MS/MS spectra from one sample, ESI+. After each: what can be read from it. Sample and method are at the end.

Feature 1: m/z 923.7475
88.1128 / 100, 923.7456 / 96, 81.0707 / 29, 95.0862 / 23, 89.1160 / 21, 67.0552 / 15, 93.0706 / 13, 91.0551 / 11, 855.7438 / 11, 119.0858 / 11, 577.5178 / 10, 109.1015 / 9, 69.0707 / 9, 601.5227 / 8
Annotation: The ion is C57H104KO6+. Another ion of the same compound would help confirm this. Observed at 13.3 min.

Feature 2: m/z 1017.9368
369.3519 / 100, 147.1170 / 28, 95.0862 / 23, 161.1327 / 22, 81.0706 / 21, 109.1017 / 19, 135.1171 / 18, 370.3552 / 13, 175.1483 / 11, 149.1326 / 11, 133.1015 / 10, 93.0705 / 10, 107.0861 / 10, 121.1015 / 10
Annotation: Low-mass fragments fit 161.1327 C12H17+, 149.1326 C11H17+, 147.1170 C11H15+, 135.1171 C10H15+, 133.1015 C10H13+, 121.1015 C9H13+, 109.1017 C8H13+, 107.0861 C8H11+, 95.0862 C7H11+, 93.0705 C7H9+, 81.0706 C6H9+. Observed at 13.2 min.

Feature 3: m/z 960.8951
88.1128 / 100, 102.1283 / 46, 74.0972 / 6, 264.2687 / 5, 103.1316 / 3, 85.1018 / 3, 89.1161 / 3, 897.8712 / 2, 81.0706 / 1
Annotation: Low-mass fragments fit 102.1283 C6H16N+, 88.1128 C5H14N+, 74.0972 C4H12N+. Observed at 13.4 min.

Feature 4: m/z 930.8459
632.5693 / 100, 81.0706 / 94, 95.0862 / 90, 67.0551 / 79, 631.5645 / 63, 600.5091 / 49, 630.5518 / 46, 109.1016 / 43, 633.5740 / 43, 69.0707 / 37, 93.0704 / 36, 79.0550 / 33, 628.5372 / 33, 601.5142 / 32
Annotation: Ion formula probably C59H110NO6+. Likely class: Glycerolipids. The selected precursor is its M+2 isotope peak. (p = 0.86). Observed at 13.3 min.

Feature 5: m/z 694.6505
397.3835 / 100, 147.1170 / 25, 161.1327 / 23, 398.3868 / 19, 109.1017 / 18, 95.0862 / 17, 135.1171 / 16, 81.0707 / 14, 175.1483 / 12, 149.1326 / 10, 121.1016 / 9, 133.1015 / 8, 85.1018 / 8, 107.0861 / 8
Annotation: Likely formula C47H80O2 ([M+NH4]+, ion C47H84NO2+). (p = 0.96). Observed at 13.4 min.
Peaks:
  397.3835 = C29H49+
  175.1483 = C13H19+
  161.1327 = C12H17+
  149.1326 = C11H17+
  147.1170 = C11H15+
  135.1171 = C10H15+
  133.1015 = C10H13+
  121.1016 = C9H13+
  109.1017 = C8H13+
  107.0861 = C8H11+
  95.0862 = C7H11+
  85.1018 = C6H13+
  81.0707 = C6H9+
Possible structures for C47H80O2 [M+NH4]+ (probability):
  25% CCC=CCC=CCC=CCCCCCCCC(=O)OC1CCC2(C)C(CCC3C2CCC2(C)C(C(C)CCC(CC)C(C)C)CCC32)C1
  6% CCCCCCCCCC=CC=CCCCCCC(=O)OC1CCC2(C)C(=CCC3C2CCC2(C)C(C(C)CCC(C)C(C)C)CCC32)C1
  5% CCCCCC1CC1CC1CC1CCCCCCCC(=O)OC1CCC2(C)C(=CCC3C2CCC2(C)C(C(C)CCCC(C)C)CCC32)C1
  64% none of these

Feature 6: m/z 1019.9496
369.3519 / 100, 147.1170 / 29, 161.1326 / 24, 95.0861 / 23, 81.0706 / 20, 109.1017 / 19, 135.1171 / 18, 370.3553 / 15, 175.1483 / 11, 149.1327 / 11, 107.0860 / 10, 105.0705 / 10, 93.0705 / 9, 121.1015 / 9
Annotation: Low-mass fragments fit 161.1326 C12H17+, 149.1327 C11H17+, 147.1170 C11H15+, 135.1171 C10H15+, 121.1015 C9H13+, 109.1017 C8H13+, 107.0860 C8H11+, 105.0705 C8H9+, 95.0861 C7H11+, 93.0705 C7H9+, 81.0706 C6H9+. Observed at 13.5 min.

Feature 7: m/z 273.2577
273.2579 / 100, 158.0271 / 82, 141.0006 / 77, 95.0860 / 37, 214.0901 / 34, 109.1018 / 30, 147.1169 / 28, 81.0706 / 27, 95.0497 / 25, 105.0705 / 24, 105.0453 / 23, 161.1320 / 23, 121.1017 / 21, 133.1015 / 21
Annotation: Ion formula probably C20H33+. (p = 0.74). Observed at 13.5 min.
Peaks:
  273.2579 = C20H33+ precursor
  147.1169 = C11H15+
  133.1015 = C10H13+
  121.1017 = C9H13+
  109.1018 = C8H13+
  105.0705 = C8H9+
  95.0860 = C7H11+
  81.0706 = C6H9+

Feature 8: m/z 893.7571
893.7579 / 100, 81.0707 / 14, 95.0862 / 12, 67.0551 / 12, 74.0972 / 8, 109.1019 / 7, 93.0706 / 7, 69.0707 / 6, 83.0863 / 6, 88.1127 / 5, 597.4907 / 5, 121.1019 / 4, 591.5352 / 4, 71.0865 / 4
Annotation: Ion formula probably C56H102NaO6+. Observed at 13.1 min.
Peaks:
  893.7579 = C56H102NaO6+ precursor
  121.1019 = C9H13+
  109.1019 = C8H13+
  95.0862 = C7H11+
  93.0706 = C7H9+
  83.0863 = C6H11+
  81.0707 = C6H9+
  71.0865 = C5H11+
  69.0707 = C5H9+
  67.0551 = C5H7+

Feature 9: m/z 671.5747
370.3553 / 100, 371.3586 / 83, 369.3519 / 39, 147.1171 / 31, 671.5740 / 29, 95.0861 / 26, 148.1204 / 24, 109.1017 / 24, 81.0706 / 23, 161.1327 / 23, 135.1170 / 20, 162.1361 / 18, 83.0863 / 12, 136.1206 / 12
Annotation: The ion is C45H76NaO2+. Observed at 13.5 min.

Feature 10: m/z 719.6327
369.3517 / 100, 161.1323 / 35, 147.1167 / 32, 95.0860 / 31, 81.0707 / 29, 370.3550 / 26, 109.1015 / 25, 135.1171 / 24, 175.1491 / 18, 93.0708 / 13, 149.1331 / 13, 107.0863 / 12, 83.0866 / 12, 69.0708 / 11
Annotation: [M+H]+ of C49H82O3; a weak lead is CCCCCc1oc(CCCCCCCCCCC(=O)OC2CCC3(C)C(=CCC4C3CCC3(C)C(C(C)CCCC(C)C)CCC43)C2)c(C)c1C or something close to it. Likely class: Steroids and steroid derivatives. (p = 0.52). Observed at 13.4 min.
Peaks:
  369.3517 = C27H45+
  175.1491 = C13H19+
  161.1323 = C12H17+
  149.1331 = C11H17+
  147.1167 = C11H15+
  135.1171 = C10H15+
  109.1015 = C8H13+
  107.0863 = C8H11+
  95.0860 = C7H11+
  93.0708 = C7H9+
  83.0866 = C6H11+
  81.0707 = C6H9+
  69.0708 = C5H9+
Possible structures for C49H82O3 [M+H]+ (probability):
  22% CCCCCc1oc(CCCCCCCCCCC(=O)OC2CCC3(C)C(=CCC4C3CCC3(C)C(C(C)CCCC(C)C)CCC43)C2)c(C)c1C
  11% CCCc1oc(CCCCCCCCCCCCC(=O)OC2CCC3(C)C(=CCC4C3CCC3(C)C(C(C)CCCC(C)C)CCC43)C2)c(C)c1C
  67% none of these

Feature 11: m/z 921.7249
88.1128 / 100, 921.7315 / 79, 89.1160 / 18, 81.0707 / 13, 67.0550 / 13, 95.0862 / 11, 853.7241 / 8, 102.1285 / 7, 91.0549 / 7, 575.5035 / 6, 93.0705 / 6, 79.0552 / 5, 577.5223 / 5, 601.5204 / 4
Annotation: Low-mass fragments fit 102.1285 C6H16N+, 95.0862 C7H11+, 93.0705 C7H9+, 91.0549 C7H7+, 88.1128 C5H14N+, 81.0707 C6H9+, 67.0550 C5H7+. Observed at 13.1 min.

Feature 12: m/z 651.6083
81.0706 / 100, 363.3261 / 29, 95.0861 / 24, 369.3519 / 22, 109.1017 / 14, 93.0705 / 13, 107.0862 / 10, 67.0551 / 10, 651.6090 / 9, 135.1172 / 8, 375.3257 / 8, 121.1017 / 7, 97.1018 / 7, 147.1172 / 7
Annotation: A weak lead: CE 18:1, C45H78O2, [M+H]+. (p = 0.59). Observed at 13.5 min.
Peaks:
  651.6090 = C45H79O2+ precursor
  375.3257 = C25H43O2+
  369.3519 = C27H45+
  363.3261 = C24H43O2+
  147.1172 = C11H15+
  135.1172 = C10H15+
  121.1017 = C9H13+
  109.1017 = C8H13+
  107.0862 = C8H11+
  97.1018 = C7H13+
  95.0861 = C7H11+
  93.0705 = C7H9+
  81.0706 = C6H9+
  67.0551 = C5H7+

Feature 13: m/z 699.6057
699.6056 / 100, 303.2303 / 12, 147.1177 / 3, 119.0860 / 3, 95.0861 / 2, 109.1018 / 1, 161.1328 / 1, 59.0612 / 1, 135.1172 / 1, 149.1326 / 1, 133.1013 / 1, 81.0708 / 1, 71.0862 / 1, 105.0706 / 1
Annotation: Likely SE 29:1/18:2, CCCCCC=CCC=CCCCCCCCC(=O)OC1CCC2(C)C(=CCC3C2CCC2(C)C(C(C)CCC(CC)C(C)C)CCC32)C1 or a close isomer (C47H80O2, [M+Na]+). (p = 0.72). Observed at 13.4 min.
Peaks:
  699.6056 = C47H80NaO2+ precursor
  303.2303 = C18H32NaO2+
  161.1328 = C12H17+
  149.1326 = C11H17+
  147.1177 = C11H15+
  135.1172 = C10H15+
  133.1013 = C10H13+
  119.0860 = C9H11+
  109.1018 = C8H13+
  105.0706 = C8H9+
  95.0861 = C7H11+
  81.0708 = C6H9+
  71.0862 = C5H11+
Possible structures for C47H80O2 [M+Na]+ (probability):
  72% SE 29:1/18:2, CCCCCC=CCC=CCCCCCCCC(=O)OC1CCC2(C)C(=CCC3C2CCC2(C)C(C(C)CCC(CC)C(C)C)CCC32)C1
  28% none of these

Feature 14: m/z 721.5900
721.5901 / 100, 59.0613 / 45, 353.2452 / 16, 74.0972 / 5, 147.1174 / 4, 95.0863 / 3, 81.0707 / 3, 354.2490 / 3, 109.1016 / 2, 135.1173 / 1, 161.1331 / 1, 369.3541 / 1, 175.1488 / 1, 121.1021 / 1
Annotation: Ion formula probably C49H78NaO2+. Observed at 13.1 min.

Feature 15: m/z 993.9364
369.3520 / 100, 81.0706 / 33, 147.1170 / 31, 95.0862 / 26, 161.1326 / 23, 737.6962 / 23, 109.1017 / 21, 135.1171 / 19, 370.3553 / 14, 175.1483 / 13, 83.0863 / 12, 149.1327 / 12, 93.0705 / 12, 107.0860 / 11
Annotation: Low-mass fragments fit 161.1326 C12H17+, 149.1327 C11H17+, 147.1170 C11H15+, 135.1171 C10H15+, 109.1017 C8H13+, 107.0860 C8H11+, 95.0862 C7H11+, 93.0705 C7H9+, 83.0863 C6H11+, 81.0706 C6H9+. Observed at 13.5 min.

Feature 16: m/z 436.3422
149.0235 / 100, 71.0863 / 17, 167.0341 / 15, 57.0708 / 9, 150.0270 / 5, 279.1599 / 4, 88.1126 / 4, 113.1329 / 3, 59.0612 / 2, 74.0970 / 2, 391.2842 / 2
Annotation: Likely formula C26H42O4 ([M+NH4]+, ion C26H46NO4+). Likely class: Benzene and substituted derivatives. (p = 0.92). Observed at 13.3 min.
Peaks:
  167.0341 = C8H7O4+
  149.0235 = C8H5O3+
  71.0863 = C5H11+
  57.0708 = C4H9+
Possible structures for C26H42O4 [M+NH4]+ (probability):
  11% Dinonyl phthalate, CCCCCCCCCOC(=O)c1ccccc1C(=O)OCCCCCCCCC
  5% Octyl decyl phthalate, CCCCCCCCCCOC(=O)c1ccccc1C(=O)OCCCCCCCC
  4% 1-O-heptyl 2-O-undecyl benzene-1,2-dicarboxylate, CCCCCCCCCCCOC(=O)c1ccccc1C(=O)OCCCCCCC
  3% bis(2-ethylheptyl) benzene-1,2-dicarboxylate, CCCCCC(CC)COC(=O)c1ccccc1C(=O)OCC(CC)CCCCC
  77% none of these

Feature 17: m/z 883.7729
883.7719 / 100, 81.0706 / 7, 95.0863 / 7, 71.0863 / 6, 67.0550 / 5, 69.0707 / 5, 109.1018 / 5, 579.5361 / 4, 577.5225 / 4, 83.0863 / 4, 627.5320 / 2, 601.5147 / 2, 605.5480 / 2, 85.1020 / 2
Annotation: Likely formula C55H104O6 ([M+Na]+, ion C55H104NaO6+). Likely class: Glycerolipids. (p = 0.86). Observed at 13.6 min.
Peaks:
  883.7719 = C55H104NaO6+ precursor
  627.5320 = C39H72NaO4+
  605.5480 = C37H74NaO4+
  577.5225 = C37H69O4+
  109.1018 = C8H13+
  95.0863 = C7H11+
  85.1020 = C6H13+
  83.0863 = C6H11+
  81.0706 = C6H9+
  71.0863 = C5H11+
  69.0707 = C5H9+
  67.0550 = C5H7+

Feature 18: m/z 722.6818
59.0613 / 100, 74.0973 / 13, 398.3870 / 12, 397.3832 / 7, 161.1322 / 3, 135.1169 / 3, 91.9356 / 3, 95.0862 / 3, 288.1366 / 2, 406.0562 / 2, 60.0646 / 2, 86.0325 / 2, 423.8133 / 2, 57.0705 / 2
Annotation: Likely formula C49H84O2 ([M+NH4]+, ion C49H88NO2+). Much of the strong signal is not assigned to this ion. Observed at 13.5 min.

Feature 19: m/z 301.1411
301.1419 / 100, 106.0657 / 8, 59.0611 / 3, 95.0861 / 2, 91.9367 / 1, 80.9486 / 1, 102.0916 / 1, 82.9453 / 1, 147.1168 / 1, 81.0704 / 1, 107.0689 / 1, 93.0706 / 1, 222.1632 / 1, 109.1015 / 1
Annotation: Ion formula probably C16H22NaO4+. Observed at 13.1 min.

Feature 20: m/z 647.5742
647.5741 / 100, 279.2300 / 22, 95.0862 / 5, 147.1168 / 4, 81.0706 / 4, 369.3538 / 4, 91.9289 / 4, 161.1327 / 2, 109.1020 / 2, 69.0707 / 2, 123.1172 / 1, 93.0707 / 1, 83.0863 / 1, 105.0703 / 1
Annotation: [M+Na]+ of C43H76O2; a weak lead is Cholesteryl palmitate, CCCCCCCCCCCCCCCC(=O)OC1CCC2(C)C(=CCC3C2CCC2(C)C(C(C)CCCC(C)C)CCC32)C1 or something close to it. Likely class: Steroids and steroid derivatives. This scan alone may not settle the call. (p = 0.68). Observed at 13.5 min.
Peaks:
  647.5741 = C43H76NaO2+ precursor
  369.3538 = C27H45+
  279.2300 = C16H32NaO2+
  161.1327 = C12H17+
  147.1168 = C11H15+
  123.1172 = C9H15+
  109.1020 = C8H13+
  105.0703 = C8H9+
  95.0862 = C7H11+
  93.0707 = C7H9+
  83.0863 = C6H11+
  81.0706 = C6H9+
  69.0707 = C5H9+
Possible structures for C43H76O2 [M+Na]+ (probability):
  68% Cholesteryl palmitate, CCCCCCCCCCCCCCCC(=O)OC1CCC2(C)C(=CCC3C2CCC2(C)C(C(C)CCCC(C)C)CCC32)C1
  15% CCCCCCCCCCCCCCCC(=O)OC=C(C)CCCC(C)C1CCC2C3CCC4CCCCC4(C)C3CCC12C
  3% CCCCCCCCCCCCCCCC(=O)OC1CCC2(C)C(=CCC3C2CCC2(C)C(CCCCCCCC)CCC32)C1
  14% none of these

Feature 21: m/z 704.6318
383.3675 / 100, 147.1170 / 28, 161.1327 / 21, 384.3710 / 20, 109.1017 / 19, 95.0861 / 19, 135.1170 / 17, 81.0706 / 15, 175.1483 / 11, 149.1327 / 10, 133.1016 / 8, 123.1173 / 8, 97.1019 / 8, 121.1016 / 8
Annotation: Likely formula C48H78O2 ([M+NH4]+, ion C48H82NO2+). Likely class: Steroids and steroid derivatives. (p = 0.99). Observed at 13.2 min.
Peaks:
  383.3675 = C28H47+
  175.1483 = C13H19+
  161.1327 = C12H17+
  149.1327 = C11H17+
  147.1170 = C11H15+
  135.1170 = C10H15+
  133.1016 = C10H13+
  123.1173 = C9H15+
  121.1016 = C9H13+
  109.1017 = C8H13+
  97.1019 = C7H13+
  95.0861 = C7H11+
  81.0706 = C6H9+
Possible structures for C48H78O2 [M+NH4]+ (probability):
  11% CCCCCC=CCC=CCC=CCCCCCCC(=O)OC1CCC2(C)C(=CCC3C2CCC2(C)C(C(C)C=CC(C)C(C)C)CCC32)C1
  4% CCC=CCC=CCC=CCC=CCCCCCC(=O)OC1CCC2(C)C(=CCC3C2CCC2(C)C(C(C)CCC(CC)C(C)C)CCC32)C1
  85% none of these

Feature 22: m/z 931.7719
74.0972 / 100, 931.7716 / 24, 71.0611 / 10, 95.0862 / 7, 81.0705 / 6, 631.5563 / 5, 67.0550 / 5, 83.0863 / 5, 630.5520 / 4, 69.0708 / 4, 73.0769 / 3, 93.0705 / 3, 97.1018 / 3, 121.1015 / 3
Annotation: The ion is C59H104NaO6+. Another ion of the same compound would help confirm this. Much of the strong signal is not assigned to this ion. Observed at 13.2 min.

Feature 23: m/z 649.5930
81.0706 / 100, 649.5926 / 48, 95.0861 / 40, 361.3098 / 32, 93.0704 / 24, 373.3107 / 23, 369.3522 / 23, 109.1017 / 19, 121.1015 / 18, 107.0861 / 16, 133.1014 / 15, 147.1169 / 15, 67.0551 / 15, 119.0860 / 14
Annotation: A weak lead: CE 18:2, C45H76O2, [M+H]+. (p = 0.54). Observed at 13.2 min.
Peaks:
  649.5926 = C45H77O2+ precursor
  373.3107 = C25H41O2+
  369.3522 = C27H45+
  147.1169 = C11H15+
  133.1014 = C10H13+
  121.1015 = C9H13+
  119.0860 = C9H11+
  109.1017 = C8H13+
  107.0861 = C8H11+
  95.0861 = C7H11+
  93.0704 = C7H9+
  81.0706 = C6H9+
  67.0551 = C5H7+

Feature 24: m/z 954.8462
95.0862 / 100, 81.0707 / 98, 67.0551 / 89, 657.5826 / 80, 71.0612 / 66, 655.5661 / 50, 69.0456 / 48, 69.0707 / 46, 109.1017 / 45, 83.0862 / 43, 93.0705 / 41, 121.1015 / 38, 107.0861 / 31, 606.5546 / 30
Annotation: Ion formula probably C61H112NO6+. (p = 0.81). Observed at 13.3 min.
Peaks:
  657.5826 = C43H77O4+
  655.5661 = C43H75O4+
  121.1015 = C9H13+
  109.1017 = C8H13+
  107.0861 = C8H11+
  95.0862 = C7H11+
  93.0705 = C7H9+
  83.0862 = C6H11+
  81.0707 = C6H9+
  69.0707 = C5H9+
  67.0551 = C5H7+

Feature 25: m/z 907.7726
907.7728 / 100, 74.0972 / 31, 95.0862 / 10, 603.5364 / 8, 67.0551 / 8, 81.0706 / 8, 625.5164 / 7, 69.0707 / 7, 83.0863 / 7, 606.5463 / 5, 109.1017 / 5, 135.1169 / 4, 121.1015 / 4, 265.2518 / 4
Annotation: The ion is C57H104NaO6+. Likely class: Glycerolipids. (p = 0.98). Observed at 13.2 min.
Peaks:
  907.7728 = C57H104NaO6+ precursor
  625.5164 = C39H70NaO4+
  265.2518 = C16H34NaO+
  135.1169 = C10H15+
  121.1015 = C9H13+
  109.1017 = C8H13+
  95.0862 = C7H11+
  83.0863 = C6H11+
  81.0706 = C6H9+
  69.0707 = C5H9+
  67.0551 = C5H7+

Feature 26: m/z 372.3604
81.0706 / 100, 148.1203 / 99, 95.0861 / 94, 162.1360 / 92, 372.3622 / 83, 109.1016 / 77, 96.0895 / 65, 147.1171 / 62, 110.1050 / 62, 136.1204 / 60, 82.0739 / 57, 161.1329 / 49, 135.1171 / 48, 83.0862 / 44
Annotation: Low-mass fragments fit 161.1329 C12H17+, 147.1171 C11H15+, 135.1171 C10H15+, 109.1016 C8H13+, 95.0861 C7H11+, 83.0862 C6H11+, 81.0706 C6H9+. Observed at 13.5 min.

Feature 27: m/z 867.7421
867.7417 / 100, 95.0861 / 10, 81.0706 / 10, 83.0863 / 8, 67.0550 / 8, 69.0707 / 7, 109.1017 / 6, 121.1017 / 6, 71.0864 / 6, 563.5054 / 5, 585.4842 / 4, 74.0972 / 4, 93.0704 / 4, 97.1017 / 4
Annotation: Likely formula C54H100O6 ([M+Na]+, ion C54H100NaO6+). Likely class: Glycerolipids. (p = 0.87). Observed at 13.1 min.
Peaks:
  867.7417 = C54H100NaO6+ precursor
  121.1017 = C9H13+
  109.1017 = C8H13+
  97.1017 = C7H13+
  95.0861 = C7H11+
  93.0704 = C7H9+
  83.0863 = C6H11+
  81.0706 = C6H9+
  71.0864 = C5H11+
  69.0707 = C5H9+
  67.0550 = C5H7+

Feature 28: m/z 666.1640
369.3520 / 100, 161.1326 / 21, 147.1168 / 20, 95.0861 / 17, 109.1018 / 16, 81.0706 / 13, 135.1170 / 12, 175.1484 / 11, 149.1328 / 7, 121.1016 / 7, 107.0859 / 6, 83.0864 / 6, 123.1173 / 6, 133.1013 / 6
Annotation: Low-mass fragments fit 161.1326 C12H17+, 149.1328 C11H17+, 147.1168 C11H15+, 135.1170 C10H15+, 133.1013 C10H13+, 123.1173 C9H15+, 121.1016 C9H13+, 109.1018 C8H13+, 107.0859 C8H11+, 95.0861 C7H11+, 83.0864 C6H11+, 81.0706 C6H9+. Observed at 13.2 min.

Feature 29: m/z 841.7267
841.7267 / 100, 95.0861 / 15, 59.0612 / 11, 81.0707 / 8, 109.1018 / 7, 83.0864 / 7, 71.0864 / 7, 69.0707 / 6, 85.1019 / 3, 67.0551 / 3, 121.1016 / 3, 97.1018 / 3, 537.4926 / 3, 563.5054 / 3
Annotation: Ion formula probably C52H98NaO6+. Observed at 13.1 min.
Peaks:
  841.7267 = C52H98NaO6+ precursor
  537.4926 = C34H65O4+
  121.1016 = C9H13+
  109.1018 = C8H13+
  97.1018 = C7H13+
  95.0861 = C7H11+
  85.1019 = C6H13+
  83.0864 = C6H11+
  81.0707 = C6H9+
  71.0864 = C5H11+
  69.0707 = C5H9+
  67.0551 = C5H7+

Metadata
Species: Homo sapiens
Preparation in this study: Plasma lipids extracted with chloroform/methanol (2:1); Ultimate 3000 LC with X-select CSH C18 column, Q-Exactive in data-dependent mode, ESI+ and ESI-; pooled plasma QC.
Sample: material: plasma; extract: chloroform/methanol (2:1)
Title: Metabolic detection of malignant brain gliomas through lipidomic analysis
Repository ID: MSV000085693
